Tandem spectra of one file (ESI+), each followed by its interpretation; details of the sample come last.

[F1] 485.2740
strong (>30%): 81.0700 [C6H9+] 91.0542 [C7H7+] 93.0699 [C7H9+] 105.0699 [C8H9+] 119.0856 [C9H11+] 121.1012 131.0856 [C10H11+] 133.1012 135.1168 [C10H15+] 145.1012 147.1168 [C11H15+] 171.1168 [C13H15+] 213.1638 [C16H21+] 231.1745 [C16H23O+]
Interpretation: Tentatively the lipid MGMG 16:4 (C25H40O9, [M+H]+). Estimated probability 0.60. It comes off at 9.3 min.

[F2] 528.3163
strong (>30%): 91.0543 [C7H7+] 93.0700 [C7H9+] 105.0699 [C8H9+] 119.0855 [C9H11+] 121.1012 131.0856 [C10H11+] 133.1012 145.1012 159.1169 [C12H15+] 173.1325 [C13H17+] 215.1796 [C16H23+] 229.1953 [C17H25+] 239.1794 [C18H23+] 257.1898 [C18H25O+]
Interpretation: Tentative composition C27H46NO9+. Estimated probability 0.60. It comes off at 9.7 min.

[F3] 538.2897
strong (>30%): 86.0965 [C5H12N+] 146.9818 [C2H5NaO4P+] 479.2169 [C23H37NaO7P+]
medium (5-30%): 79.0544 [C6H7+] 81.0700 [C6H9+] 91.0542 [C7H7+] 93.0699 [C7H9+] 95.0855 [C7H11+] 105.0699 [C8H9+] 119.0856 [C9H11+] 333.2421 [C21H33O3+] 355.2246 538.2905 [precursor]
weak (<5%): 121.1011
Interpretation: Likely formula C26H46NO7P ([M+Na]+, ion C26H46NNaO7P+). Estimated probability 0.96. It comes off at 9.4 min.

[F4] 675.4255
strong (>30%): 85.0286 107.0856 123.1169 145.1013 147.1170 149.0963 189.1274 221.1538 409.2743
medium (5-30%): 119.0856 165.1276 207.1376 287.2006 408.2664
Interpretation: Candidate ion formulas, none certain: C42H59O7+ 0.69. If right, neutral C42H58O7, [M+H]+. Assuming C42H59O7+: fragment formulas: 409.2743 C27H37O3+, 287.2006 C19H27O2+, 221.1538 C14H21O2+, 207.1376 C13H19O2+, 189.1274 C13H17O+, 165.1276 C11H17O+, 149.0963 C10H13O+, 147.1170 C11H15+, 123.1169 C9H15+, 119.0856 C9H11+, 107.0856 C8H11+, 85.0286 C4H5O2+. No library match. It comes off at 9.0 min.

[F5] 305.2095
strong (>30%): 79.0544 [C6H7+] 91.0542 [C7H7+] 93.0699 [C7H9+] 105.0699 [C8H9+] 133.1012 147.1168 [C11H15+] 213.1638 [C16H21+] 305.2103 [precursor]
medium (5-30%): 81.0700 [C6H9+] 107.0855 [C8H11+] 119.0856 [C9H11+] 121.1012 131.0856 [C10H11+] 145.1012
Interpretation: Tentatively the lipid MG 16:4 (C19H30O4, [M+H-H2O]+). Estimated probability 0.64. It comes off at 9.2 min.

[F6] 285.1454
strong (>30%): 285.1461 [precursor]
medium (5-30%): 81.0700 [C6H9+] 95.0856 [C7H11+] 119.0852 [C9H11+] 121.1012 157.1012 171.1169 [C13H15+] 175.1120 [C12H15O+] 193.1232 [C12H17O2+] 203.1065 [C13H15O2+] 240.2328
weak (<5%): 93.0699 [C7H9+] 105.0696 [C8H9+] 183.1171 [C14H15+]
Interpretation: Tentative composition C16H22NaO3+. This ion alone may not settle the call. Estimated probability 0.77. It comes off at 9.3 min.

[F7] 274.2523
strong (>30%): 95.0855 [C7H11+] 105.0699 [C8H9+] 119.0855 [C9H11+] 164.1434 [C11H18N+] 274.2523 [precursor]
medium (5-30%): 81.0700 [C6H9+] 93.0699 [C7H9+] 107.0855 [C8H11+] 109.1012 [C8H13+] 121.1012 133.1012 138.1277 [C9H16N+] 145.1012 147.1168 [C11H15+]
Interpretation: Likely formula C19H31N ([M+H]+, ion C19H32N+). Estimated probability 0.75. It comes off at 9.4 min.

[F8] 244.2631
strong (>30%): 226.2532 [C15H32N+]
medium (5-30%): 83.0857 [C6H11+] 97.1013 [C7H13+] 244.2635 [precursor]
weak (<5%): 85.1013 111.1168
Interpretation: Tentatively the lipid SPB 15:0;O (C15H33NO, [M+H]+). Estimated probability 0.59. It comes off at 9.7 min.

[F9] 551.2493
strong (>30%): 325.2349 [C17H34NaO4+]
medium (5-30%): 115.0367 [C3H8NaO3+] 149.0209 230.9937 [C6H8NaO6S+] 249.0040 341.0520 [C9H18NaO10S+] 551.2450 [precursor]
weak (<5%): 212.9828 367.2462 533.2415
Interpretation: Probably SQMG 14:0, C23H44O11S, as [M+Na]+. Estimated probability 0.80. It comes off at 9.6 min.

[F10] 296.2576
strong (>30%): 278.2478 [C18H32NO+]
medium (5-30%): 79.0544 [C6H7+] 80.0497 [C5H6N+] 81.0700 [C6H9+] 82.0655 [C5H8N+] 86.0602 [C4H8NO+] 93.0698 [C7H9+] 95.0854 [C7H11+] 107.0855 [C8H11+] 109.1012 [C8H13+] 119.0857 [C9H11+] 121.1013 123.1169 [C9H15+] 260.2365 [C18H30N+]
Interpretation: Tentatively the lipid SPB 18:3;O2 (C18H33NO2, [M+H]+). Estimated probability 0.63. It comes off at 9.5 min.

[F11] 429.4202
strong (>30%): 81.0701 [C6H9+] 208.2062 [C14H26N+] 276.2683 [C19H34N+] 429.4205 [precursor]
medium (5-30%): 95.0856 [C7H11+] 107.0855 [C8H11+] 109.1012 [C8H13+] 121.1011 123.1168 [C9H15+] 135.1168 [C10H15+] 137.1326 [C10H17+] 138.1278 [C9H16N+] 140.1434 [C9H18N+] 149.1325 [C11H17+]
Interpretation: [M+H]+ of C29H52N2; a weak lead is CC(C)=CCNCCCCN(CC=C(C)C)CC1C(C)=CCC2C(C)(C)CCCC12C or something close to it. Estimated probability 0.51. It comes off at 9.5 min.
Candidates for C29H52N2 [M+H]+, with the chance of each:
  CC(C)=CCNCCCCN(CC=C(C)C)CC1C(C)=CCC2C(C)(C)CCCC12C 19%
  CC(C)=CCCC(C)=CCCC(C)=CCNCCCCNCC=C(C)CCC=C(C)C (in silico) 10%
  not listed 71%

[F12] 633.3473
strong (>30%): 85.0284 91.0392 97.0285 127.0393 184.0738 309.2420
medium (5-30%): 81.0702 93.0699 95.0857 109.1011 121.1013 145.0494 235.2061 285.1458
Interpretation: Losses from the precursor: C12H20O10 to 309.2420. Low-mass fragments fit 145.0494 C6H9O4+, 127.0393 C6H7O3+, 109.1011 C8H13+, 97.0285 C5H5O2+, 95.0857 C7H11+, 93.0699 C7H9+, 91.0392 C3H7O3+, 85.0284 C4H5O2+, 81.0702 C6H9+. Formula: undetermined. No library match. It comes off at 9.3 min.

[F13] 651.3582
strong (>30%): 81.0700 [C6H9+] 95.0855 [C7H11+] 109.1012 [C8H13+] 217.1953 [C16H25+] 235.2056 [C16H27O+] 309.2418 [C19H33O3+]
medium (5-30%): 121.1010 123.1168 [C9H15+] 133.1012 135.1167 [C10H15+] 137.1325 [C10H17+] 147.1168 [C11H15+] 151.1483 [C11H19+] 161.1325 [C12H17+]
Interpretation: Tentative composition C31H55O14+. It comes off at 9.3 min.

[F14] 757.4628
strong (>30%): 757.4654 [precursor]
medium (5-30%): 661.4238 679.4310 [C40H59N2O7+] 697.4427 [C40H61N2O8+] 739.4566
weak (<5%): 104.1071 [C5H14NO+] 184.0733 [C9H12O4+•] 199.1931 283.9559 306.0476 [C13H10N2O7+•] 354.9619 396.3233 544.3660 575.5196
Interpretation: Tentative composition C42H65N2O10+. Estimated probability 0.87. It comes off at 9.4 min.
Candidates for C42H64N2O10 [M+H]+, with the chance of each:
  CNCCNCC1(O)C2OC(=O)C=C2C2C(CC3(O)C2(C)CCC2C3(O)CC3CC(C(C)C4CCCC4)CCC4C(O)CCC2(C=O)C34OC(C)=O)C1O (in silico) 5%
  CNCCNCC1(O)C2OC(=O)C=C2C2C(CC3(OC(C)=O)C2(C)CCC2C3(O)CC3CC(C(C)C4CCCC4)CCC4C(O)CCC2(C=O)C34O)C1O (in silico) 3%
  CNCCNCC1(O)C2OC(=O)C=C2C2C(CC3(O)C2(C)CCC2C3(O)CC3CC(C(C)C4CCCC4)CCC4C(OC(C)=O)CCC2(C=O)C34O)C1O (in silico) 3%
  not listed 89%

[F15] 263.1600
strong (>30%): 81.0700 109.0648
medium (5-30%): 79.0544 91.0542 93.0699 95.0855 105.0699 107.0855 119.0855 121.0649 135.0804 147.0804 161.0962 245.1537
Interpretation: Low-mass fragments fit 109.0648 C7H9O+, 107.0855 C8H11+, 95.0855 C7H11+, 93.0699 C7H9+, 81.0700 C6H9+, 79.0544 C6H7+. Formula: undetermined. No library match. It comes off at 9.4 min.

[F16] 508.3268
strong (>30%): 104.1070 [C5H14NO+] 508.3269 [precursor]
medium (5-30%): 132.1019 [C6H14NO2+]
weak (<5%): 86.0965 178.1074 [C7H16NO4+]
Interpretation: [M+H]+ of C28H45NO7; probably CCC=CCC=CCC=CCC=CCC=CCC(=O)OCC(O)COC(OCC[N+](C)(C)C)C(=O)[O-] or a near isomer. Estimated probability 0.71. It comes off at 9.5 min.
Candidates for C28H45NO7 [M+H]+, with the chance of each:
  CCC=CCC=CCC=CCC=CCC=CCC(=O)OCC(O)COC(OCC[N+](C)(C)C)C(=O)[O-] 71%
  not listed 29%

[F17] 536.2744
strong (>30%): 104.1070 [C5H14NO+] 477.2014 [C23H35NaO7P+]
medium (5-30%): 86.0965 [C5H12N+] 146.9815 [C2H5NaO4P+] 184.0731 240.0993 536.2744 [precursor]
weak (<5%): 79.0545 93.0699 105.0698 105.1104 119.0855 315.1626 353.2095
Interpretation: Tentatively the lipid LPC 18:5 (C26H44NO7P, [M+Na]+). Estimated probability 0.54. It comes off at 9.4 min.

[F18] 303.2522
strong (>30%): 81.0701 [C6H9+] 85.1013 [C6H13+] 95.0856 [C7H11+] 109.1012 [C8H13+] 211.2058 [C14H27O+] 285.2421 [C17H33O3+]
medium (5-30%): 83.0857 [C6H11+] 97.1012 [C7H13+] 105.0700 [C8H9+] 111.1169 [C8H15+] 123.1168 [C9H15+] 137.1325 [C10H17+] 229.2164 [C14H29O2+] 285.1851
Interpretation: Tentatively the lipid MG 14:0 (C17H34O4, [M+H]+). Estimated probability 0.63. It comes off at 9.6 min.

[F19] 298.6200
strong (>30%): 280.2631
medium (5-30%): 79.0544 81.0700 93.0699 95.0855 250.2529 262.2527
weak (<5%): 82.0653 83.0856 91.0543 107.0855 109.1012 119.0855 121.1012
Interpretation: Low-mass fragments fit 95.0855 C7H11+, 93.0699 C7H9+, 81.0700 C6H9+, 79.0544 C6H7+. Formula: undetermined. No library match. It comes off at 9.7 min.

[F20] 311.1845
strong (>30%): 209.1173 [C12H17O3+] 237.1122 [C13H17O4+]
medium (5-30%): 111.0441 [C6H7O2+] 153.0547 [C8H9O3+] 191.1067 [C12H15O2+] 255.1225 [C13H19O5+] 293.1758 [C17H25O4+]
weak (<5%): 93.0700 121.1011 135.1169 181.0498 [C9H9O4+] 181.1217 201.1637 219.1747
Interpretation: Likely formula C17H26O5 ([M+H]+, ion C17H27O5+). Estimated probability 0.82. It comes off at 9.2 min.

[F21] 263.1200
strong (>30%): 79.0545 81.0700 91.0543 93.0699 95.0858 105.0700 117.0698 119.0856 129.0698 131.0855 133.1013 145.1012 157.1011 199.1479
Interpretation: Low-mass fragments fit 131.0855 C10H11+, 129.0698 C10H9+, 119.0856 C9H11+, 117.0698 C9H9+, 105.0700 C8H9+, 95.0858 C7H11+, 93.0699 C7H9+, 91.0543 C7H7+, 81.0700 C6H9+, 79.0545 C6H7+. Candidate ion formulas, none certain: C16H20ClO+ 0.15. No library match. It comes off at 9.5 min.

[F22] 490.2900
strong (>30%): 86.0965 [C5H12N+] 146.9819 [C2H5NaO4P+] 285.2415 [C17H33O3+] 431.2173 [C19H37NaO7P+] 490.2952 [precursor]
medium (5-30%): 184.0729
weak (<5%): 81.0700 85.1010 [C6H13+] 95.0855 [C7H11+] 104.1070 [C5H14NO+] 109.1014 [C8H13+] 135.0803 149.0967 [C10H13O+] 404.8609
Interpretation: Tentatively the lipid LPC 14:0 (C22H46NO7P, [M+Na]+). Estimated probability 0.66. It comes off at 9.6 min.

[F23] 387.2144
strong (>30%): 249.1096 [C12H18NaO4+] 387.2154 [precursor]
medium (5-30%): 175.0155 331.1301
weak (<5%): 83.0494 109.0649 147.0806 159.1176 161.0966 219.1000 275.0694 355.1520 355.1916 369.2057
Interpretation: Tentative composition C21H32NaO5+. Estimated probability 0.56. It comes off at 9.6 min.

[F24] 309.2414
strong (>30%): 81.0701 [C6H9+] 95.0856 [C7H11+] 109.1012 [C8H13+] 309.2419 [precursor]
medium (5-30%): 79.0544 [C6H7+] 83.0857 [C6H11+] 93.0699 [C7H9+] 107.0856 [C8H11+] 121.1012 123.1168 [C9H15+] 133.1011 135.1168 [C10H15+] 217.1951 [C16H25+] 235.2058 [C16H27O+]
Interpretation: Tentatively the lipid MG 16:2 (C19H34O4, [M+H-H2O]+). Estimated probability 0.58. It comes off at 9.3 min.

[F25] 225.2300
strong (>30%): 154.1591 [C10H20N+] 225.2327 [precursor]
medium (5-30%): 84.0809 [C5H10N+] 86.0966 [C5H12N+] 107.0856 [C8H11+] 121.1014 123.0805 125.0961 138.1279 [C9H16N+] 140.1434 [C9H18N+] 147.1170 157.1701 [C9H21N2+] 207.1379 208.2061 [C14H26N+]
Interpretation: Likely formula C14H28N2 ([M+H]+, ion C14H29N2+). Estimated probability 0.82. It comes off at 9.5 min.

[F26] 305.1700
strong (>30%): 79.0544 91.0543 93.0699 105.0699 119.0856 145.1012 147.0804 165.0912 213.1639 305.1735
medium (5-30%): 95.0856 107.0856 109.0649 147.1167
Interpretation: Low-mass fragments fit 147.1167 C11H15+, 119.0856 C9H11+, 109.0649 C7H9O+, 107.0856 C8H11+, 105.0699 C8H9+, 95.0856 C7H11+, 93.0699 C7H9+, 91.0543 C7H7+, 79.0544 C6H7+. Candidate ion formulas, none certain: C13H25N2O6+ 0.23. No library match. It comes off at 9.2 min.

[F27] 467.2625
strong (>30%): 79.0544 [C6H7+] 81.0700 [C6H9+] 85.0285 [C4H5O2+] 91.0390 [C3H7O3+] 91.0542 [C7H7+] 93.0699 [C7H9+] 97.0284 [C5H5O2+] 105.0699 [C8H9+] 131.0856 [C10H11+] 133.1012 305.2105 [C19H29O3+]
medium (5-30%): 119.0856 [C9H11+] 121.1012 127.0390 [C6H7O3+]
Interpretation: Probably MGMG 16:4, C25H40O9, as [M+H-H2O]+. Estimated probability 0.78. It comes off at 9.1 min.

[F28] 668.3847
strong (>30%): 81.0700 [C6H9+] 95.0855 [C7H11+] 217.1953 [C16H25+] 235.2056 [C16H27O+] 309.2417 [C19H33O3+]
medium (5-30%): 85.0285 [C4H5O2+] 91.0390 [C3H7O3+] 109.1012 [C8H13+] 121.1011 123.1168 [C9H15+] 135.1168 [C10H15+] 137.1324 [C10H17+] 161.1325 [C12H17+] 327.2527 [C19H35O4+]
Interpretation: Tentative composition C31H58NO14+. It comes off at 9.3 min.

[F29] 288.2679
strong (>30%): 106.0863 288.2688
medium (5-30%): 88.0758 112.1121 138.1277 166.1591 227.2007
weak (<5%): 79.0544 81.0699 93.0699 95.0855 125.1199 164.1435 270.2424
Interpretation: Low-mass fragments fit 166.1591 C11H20N+, 138.1277 C9H16N+, 112.1121 C7H14N+, 88.0758 C4H10NO+. Formula: undetermined. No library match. It comes off at 9.7 min.

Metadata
Source given for the study: environmental samples
MS platform: Q Exactive
Preparation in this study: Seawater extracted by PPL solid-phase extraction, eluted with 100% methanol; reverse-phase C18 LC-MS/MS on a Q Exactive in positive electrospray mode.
Material: seawater dissolved organic matter
Extract: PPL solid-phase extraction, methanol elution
Latitude and longitude as deposited: 34.85 N, 121.58 W
Method: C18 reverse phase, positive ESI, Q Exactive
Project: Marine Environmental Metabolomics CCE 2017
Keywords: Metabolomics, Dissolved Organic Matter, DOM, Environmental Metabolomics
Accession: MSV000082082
